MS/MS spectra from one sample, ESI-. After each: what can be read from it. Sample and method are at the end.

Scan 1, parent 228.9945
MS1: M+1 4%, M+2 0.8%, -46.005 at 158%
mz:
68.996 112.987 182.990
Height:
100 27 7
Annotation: Peaks explained: 182.990 C3HF6O2-, 68.996 CF3-. Tentative composition C4H3F6O4-. Estimated probability 0.84. RT 32.7 min. CE 53.

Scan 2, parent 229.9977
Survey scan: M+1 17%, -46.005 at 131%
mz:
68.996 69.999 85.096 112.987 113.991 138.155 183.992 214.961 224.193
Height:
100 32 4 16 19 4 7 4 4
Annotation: Tentative composition C4H3F6O4-. The selected precursor is its M+1 isotope peak. Estimated probability 0.63. RT 32.8 min. CE 53.

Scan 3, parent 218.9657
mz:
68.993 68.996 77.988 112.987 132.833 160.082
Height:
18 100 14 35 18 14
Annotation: [M+Cl]- of C3H2F6O2, probably 1,1,1,3,3,3-hexafluoropropane-2,2-diol, OC(O)(C(F)(F)F)C(F)(F)F. A better scan would help confirm this. Estimated probability 0.76. RT 32.5 min. CE 53.
Ranked candidates for C3H2F6O2 [M+Cl]-: 0.76 1,1,1,3,3,3-hexafluoropropane-2,2-diol, OC(O)(C(F)(F)F)C(F)(F)F; 0.24 other

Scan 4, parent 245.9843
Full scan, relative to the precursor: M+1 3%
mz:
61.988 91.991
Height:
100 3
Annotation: Formula candidates: C4H9NO7PS- 0.36. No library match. RT 32.7 min. CE 53.

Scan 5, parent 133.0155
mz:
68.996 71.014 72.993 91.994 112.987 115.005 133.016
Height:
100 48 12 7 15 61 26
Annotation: Precursor loses H2O to 115.005. Low-mass fragments fit 72.993 C2HO3-, 71.014 C3H3O2-. Formula: undetermined. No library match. The spectrum may be mixed. RT 32.6 min. CE 53.

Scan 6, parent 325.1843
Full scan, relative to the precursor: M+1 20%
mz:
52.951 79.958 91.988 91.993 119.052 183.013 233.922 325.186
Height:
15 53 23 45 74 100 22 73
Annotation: Tentative composition C18H29O3S-. A better scan would help confirm this. RT 32.8 min. CE 53.

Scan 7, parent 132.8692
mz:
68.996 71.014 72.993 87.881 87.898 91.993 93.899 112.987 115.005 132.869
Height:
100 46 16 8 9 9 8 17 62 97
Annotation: Formula: undetermined. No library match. The spectrum may be mixed. RT 32.5 min. CE 53.

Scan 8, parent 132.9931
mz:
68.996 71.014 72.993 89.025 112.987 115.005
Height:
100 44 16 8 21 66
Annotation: Low-mass fragments fit 71.014 C3H3O2-. Formula: undetermined. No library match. The spectrum may be mixed. RT 32.6 min. CE 53.

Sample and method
Species: Mus musculus
Acquired on: Thermo Q Exactive Orbitrap
Treatment: intracerebroventricular leptin
Material: duodenum intestinal content
Time: 4 h after injection
Dose: 3 µg per mouse
This injection: chromatography: HILIC; Merck SeQuant ZIC-HILIC (150 x 2.1 mm, 5 µm); treatment group: Leptin
Title: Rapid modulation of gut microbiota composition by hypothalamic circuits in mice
